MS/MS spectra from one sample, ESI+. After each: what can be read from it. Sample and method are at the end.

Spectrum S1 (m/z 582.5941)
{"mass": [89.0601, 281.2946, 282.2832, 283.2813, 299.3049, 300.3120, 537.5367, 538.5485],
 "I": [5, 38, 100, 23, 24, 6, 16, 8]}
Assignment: Best ion formula, uncertain: C36H76N3O2+. Much of the strong signal is not assigned to this ion. RT = 399 s

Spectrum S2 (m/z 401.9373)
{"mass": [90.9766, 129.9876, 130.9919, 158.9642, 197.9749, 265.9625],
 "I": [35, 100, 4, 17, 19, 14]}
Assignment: Likely inorganic or metal-containing ion. Estimated probability 0.80. RT = 401 s

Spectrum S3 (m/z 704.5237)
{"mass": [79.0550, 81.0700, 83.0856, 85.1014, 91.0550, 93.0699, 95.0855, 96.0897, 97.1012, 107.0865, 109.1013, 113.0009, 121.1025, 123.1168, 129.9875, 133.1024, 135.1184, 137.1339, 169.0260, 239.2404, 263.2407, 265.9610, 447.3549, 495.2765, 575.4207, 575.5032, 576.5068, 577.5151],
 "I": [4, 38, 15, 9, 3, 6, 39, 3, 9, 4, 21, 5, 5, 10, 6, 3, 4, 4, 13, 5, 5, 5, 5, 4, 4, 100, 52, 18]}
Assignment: Likely formula C38H71O8P ([M+NH4]+, ion C38H75NO8P+). Class: Glycerophospholipids. Estimated probability 0.96. RT = 402 s.
Ranked candidates for C38H71O8P [M+NH4]+: CCCCCC=CCC=CCCCCCCCC(=O)OC(COC(=O)CCCCCCCCCCCCCCC)COP(=O)(O)OC: 0.30 | CCCCCC=CCC=CCCCCCCCC(=O)OCC(COP(=O)(O)OC)OC(=O)CCCCCCCCCCCCCCC (in silico): 0.04 | not listed: 0.66
Fragment ions: 79.0550: C6H7+ | 81.0700: C6H9+ | 83.0856: C6H11+ | 85.1014: C6H13+ | 93.0699: C7H9+ | 95.0855: C7H11+ | 97.1012: C7H13+ | 109.1013: C8H13+ | 123.1168: C9H15+ | 169.0260: C4H10O5P+ | 575.5032: C37H67O4+

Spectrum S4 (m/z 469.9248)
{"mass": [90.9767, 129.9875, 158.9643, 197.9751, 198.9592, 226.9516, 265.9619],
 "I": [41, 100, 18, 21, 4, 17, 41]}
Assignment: Likely inorganic or metal-containing ion. Estimated probability 0.80. RT = 403 s

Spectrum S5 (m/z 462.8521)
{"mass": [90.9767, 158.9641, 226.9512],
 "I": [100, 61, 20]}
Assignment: Reads as salt cluster ion (C4H8O10Cl2Na6K+). Estimated probability 0.87. RT = 403 s

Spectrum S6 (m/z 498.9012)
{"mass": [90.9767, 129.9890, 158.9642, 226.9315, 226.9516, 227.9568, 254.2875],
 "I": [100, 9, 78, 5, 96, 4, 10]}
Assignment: Reads as salt cluster ion (C7H3O10F6Na6+). Estimated probability 0.96. RT = 403 s

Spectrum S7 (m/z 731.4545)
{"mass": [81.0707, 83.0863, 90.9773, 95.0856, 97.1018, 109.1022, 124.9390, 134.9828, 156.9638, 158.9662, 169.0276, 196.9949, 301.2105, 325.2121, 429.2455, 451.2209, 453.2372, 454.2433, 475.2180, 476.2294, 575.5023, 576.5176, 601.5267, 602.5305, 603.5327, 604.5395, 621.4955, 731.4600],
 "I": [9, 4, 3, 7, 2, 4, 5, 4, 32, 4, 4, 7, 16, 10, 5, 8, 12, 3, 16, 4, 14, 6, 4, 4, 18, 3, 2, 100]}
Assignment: Small ions: 95.0856 C7H11+. RT = 404 s

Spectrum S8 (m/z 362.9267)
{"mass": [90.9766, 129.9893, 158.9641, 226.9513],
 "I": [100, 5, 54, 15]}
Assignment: Reads as salt cluster ion (C5H5O10Na6+). Estimated probability 0.94. RT = 404 s

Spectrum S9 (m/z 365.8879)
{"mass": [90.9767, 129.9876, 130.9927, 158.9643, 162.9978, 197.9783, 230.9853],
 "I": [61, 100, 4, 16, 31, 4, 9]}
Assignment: Likely inorganic or metal-containing ion. Estimated probability 0.80. RT = 405 s

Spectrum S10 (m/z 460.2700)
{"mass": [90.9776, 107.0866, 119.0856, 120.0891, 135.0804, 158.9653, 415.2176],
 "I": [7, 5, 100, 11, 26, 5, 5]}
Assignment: Small ions: 135.0804 C9H11O+, 119.0856 C9H11+. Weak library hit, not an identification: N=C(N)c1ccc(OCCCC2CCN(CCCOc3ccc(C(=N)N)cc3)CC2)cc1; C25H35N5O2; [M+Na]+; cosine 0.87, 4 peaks. RT = 405 s

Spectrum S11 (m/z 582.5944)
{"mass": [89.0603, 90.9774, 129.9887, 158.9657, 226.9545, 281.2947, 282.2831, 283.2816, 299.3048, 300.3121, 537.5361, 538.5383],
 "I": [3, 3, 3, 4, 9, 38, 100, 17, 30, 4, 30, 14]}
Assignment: Best ion formula, uncertain: C36H76N3O2+. Much of the strong signal is not assigned to this ion. RT = 406 s

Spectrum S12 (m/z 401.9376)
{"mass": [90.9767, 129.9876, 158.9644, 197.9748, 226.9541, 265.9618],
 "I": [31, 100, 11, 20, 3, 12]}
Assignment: Likely inorganic or metal-containing ion. Estimated probability 0.80. RT = 407 s

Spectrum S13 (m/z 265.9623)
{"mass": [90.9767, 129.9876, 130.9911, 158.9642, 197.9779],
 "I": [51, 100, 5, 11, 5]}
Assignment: Likely inorganic or metal-containing ion. Estimated probability 0.80. RT = 408 s

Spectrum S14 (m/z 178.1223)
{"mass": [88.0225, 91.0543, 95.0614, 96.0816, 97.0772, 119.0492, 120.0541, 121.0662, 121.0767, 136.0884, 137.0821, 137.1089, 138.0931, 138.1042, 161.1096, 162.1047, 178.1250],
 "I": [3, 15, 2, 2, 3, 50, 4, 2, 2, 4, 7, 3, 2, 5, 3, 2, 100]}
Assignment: Losses from the precursor: C3H9N to 119.0492. Small ions: 137.0821 C6H9N4+, 91.0543 C7H7+. Commonly read as 91.0543 (benzyl or tropylium), though other structures fit. Tentative formulas, best first: C11H16NO+ (score 0.23, explains 38%). RT = 408 s

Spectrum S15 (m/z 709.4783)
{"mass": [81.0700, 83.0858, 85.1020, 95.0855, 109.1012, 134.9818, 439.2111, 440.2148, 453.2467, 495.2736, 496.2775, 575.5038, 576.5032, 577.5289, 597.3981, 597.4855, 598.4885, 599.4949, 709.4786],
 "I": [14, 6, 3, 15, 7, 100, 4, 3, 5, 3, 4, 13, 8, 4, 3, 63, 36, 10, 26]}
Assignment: Tentatively CCCCCC=CCC=CCCCCCCCCCC(=O)OC(COC(=O)CCCCCCCCCCCCC)COP(=O)(O)OC or a related isomer (C38H71O8P, [M+Na]+). Estimated probability 0.52. RT = 410 s.
Ranked candidates for C38H71O8P [M+Na]+: CCCCCC=CCC=CCCCCCCCC(=O)OC(COC(=O)CCCCCCCCCCCCCCC)COP(=O)(O)OC: 0.21 | CCCC=CCC=CCCCCCCCC(=O)OC(COC(=O)CCCCCCCCCCCCCCCCC)COP(=O)(O)OC: 0.04 | CCCCCC=CCC=CCCCCCCCCCC(=O)OC(COC(=O)CCCCCCCCCCCCC)COP(=O)(O)OC: 0.03 | CCCCCCC=CCC=CCCCCCCCC(=O)OC(COC(=O)CCCCCCCCCCCCCC)COP(=O)(O)OC: 0.03 | not listed: 0.69
Fragment ions: 81.0700: C6H9+ | 83.0858: C6H11+ | 95.0855: C7H11+ | 109.1012: C8H13+ | 134.9818: CH5NaO4P+ | 575.5038: C37H67O4+ | 709.4786: precursor

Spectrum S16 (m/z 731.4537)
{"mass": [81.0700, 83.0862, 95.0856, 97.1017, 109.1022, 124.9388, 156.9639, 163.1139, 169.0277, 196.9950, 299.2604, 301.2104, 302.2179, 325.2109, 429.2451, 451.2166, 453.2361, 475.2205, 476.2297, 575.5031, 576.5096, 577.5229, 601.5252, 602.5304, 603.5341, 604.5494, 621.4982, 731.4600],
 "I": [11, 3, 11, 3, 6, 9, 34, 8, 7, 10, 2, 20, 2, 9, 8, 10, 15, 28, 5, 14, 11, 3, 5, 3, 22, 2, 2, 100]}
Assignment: Small ions: 97.1017 C7H13+, 95.0856 C7H11+, 81.0700 C6H9+. RT = 411 s

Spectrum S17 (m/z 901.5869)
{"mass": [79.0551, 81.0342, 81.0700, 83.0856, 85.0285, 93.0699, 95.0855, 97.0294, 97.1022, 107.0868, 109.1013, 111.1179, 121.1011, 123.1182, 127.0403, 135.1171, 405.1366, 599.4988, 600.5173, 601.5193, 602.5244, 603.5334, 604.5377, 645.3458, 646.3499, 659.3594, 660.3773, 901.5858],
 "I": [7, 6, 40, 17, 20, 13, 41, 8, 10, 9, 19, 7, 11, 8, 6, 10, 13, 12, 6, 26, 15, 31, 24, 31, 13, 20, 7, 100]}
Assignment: Best ion formula, uncertain: C56H77N4O6+. This scan alone may not settle the call. Estimated probability 0.62. RT = 411 s.
Ranked candidates for C56H76N4O6 [M+H]+: C=CC1=C(C)C2=NC1=CC1=NC(=CC3=C(C)C4=C(O)C(OC)(C(=O)OC)C(=C5NC(=C2)C(C)C5CCC(=O)OCC=C(C)CCCC(C)CCCC(C)CCCC(C)C)C4=N3)C(CC)=C1C: 0.10 | not listed: 0.90
Fragment ions: 79.0551: C6H7+ | 81.0342: C5H5O+ | 81.0700: C6H9+ | 83.0856: C6H11+ | 85.0285: C4H5O2+ | 93.0699: C7H9+ | 95.0855: C7H11+ | 97.0294: C5H5O2+ | 97.1022: C7H13+ | 109.1013: C8H13+ | 121.1011: C9H13+ | 135.1171: C10H15+ | 405.1366: C27H19NO3+• | 659.3594: C41H47N4O4+ | 901.5858: precursor

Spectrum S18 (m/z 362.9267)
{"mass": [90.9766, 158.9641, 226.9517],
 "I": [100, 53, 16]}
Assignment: Reads as salt cluster ion (C5H5O10Na6+). Estimated probability 0.94. RT = 412 s

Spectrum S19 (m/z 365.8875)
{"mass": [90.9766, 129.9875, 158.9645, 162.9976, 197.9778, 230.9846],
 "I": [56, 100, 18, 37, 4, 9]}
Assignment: Likely inorganic or metal-containing ion. Estimated probability 0.80. RT = 412 s

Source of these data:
Organisms in the study include: Zea mays, Bacillus subtilis
Acquired on: Q-Exactive
Preparation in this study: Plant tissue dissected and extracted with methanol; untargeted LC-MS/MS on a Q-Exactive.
Extract: methanol
Dataset: Corn-Bacillus Interaction V
MassIVE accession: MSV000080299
